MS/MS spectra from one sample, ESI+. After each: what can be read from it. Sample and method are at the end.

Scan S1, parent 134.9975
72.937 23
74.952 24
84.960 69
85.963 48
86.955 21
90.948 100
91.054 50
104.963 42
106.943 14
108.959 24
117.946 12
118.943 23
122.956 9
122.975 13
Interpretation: Likely inorganic or metal-containing ion. tR 3.3 min.

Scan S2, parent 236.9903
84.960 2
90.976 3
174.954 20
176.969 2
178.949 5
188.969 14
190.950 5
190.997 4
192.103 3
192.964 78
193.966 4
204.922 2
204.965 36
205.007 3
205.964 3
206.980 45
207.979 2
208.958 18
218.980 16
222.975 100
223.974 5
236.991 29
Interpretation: Likely inorganic or metal-containing ion. tR 3.3 min.

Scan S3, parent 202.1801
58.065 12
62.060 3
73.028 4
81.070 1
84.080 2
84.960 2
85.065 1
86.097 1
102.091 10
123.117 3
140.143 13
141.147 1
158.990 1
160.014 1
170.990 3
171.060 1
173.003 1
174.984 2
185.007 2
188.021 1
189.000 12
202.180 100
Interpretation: Likely formula C11H23NO2 ([M+H]+, ion C11H24NO2+). tR 3.3 min.
Peak assignments: 202.180 = precursor | 140.143 = C9H18N+ (loss of C2H6O2) | 123.117 = C9H15+ (loss of C2H9NO2) | 102.091 = C5H12NO+ (loss of C6H12O) | 86.097 = C5H12N+ (loss of C6H12O2) | 85.065 = C5H9O+ (loss of C6H15NO) | 84.080 = C5H10N+ (loss of C6H14O2) | 81.070 = C6H9+ (loss of C5H15NO2) | 73.028 = C3H5O2+ (loss of C8H19N) | 62.060 = C2H8NO+ (loss of C9H16O) | 58.065 = C3H8N+ (loss of C8H16O2)
Possible structures for C11H23NO2 [M+H]+ (probability): 4-Hydroxy-1-(2-hydroxyethyl)-2,2,6,6-tetramethylpiperidine, CC1(C)CC(O)CC(C)(C)N1CCO 19% | 1-(1-hydroxyethyl)-2,2,6,6-tetramethylpiperidin-4-ol, CC(O)N1C(C)(C)CC(O)CC1(C)C 16% | other 65%

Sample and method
Study organism: Mus musculus
Mass spectrometer: Q Exactive HF
Study: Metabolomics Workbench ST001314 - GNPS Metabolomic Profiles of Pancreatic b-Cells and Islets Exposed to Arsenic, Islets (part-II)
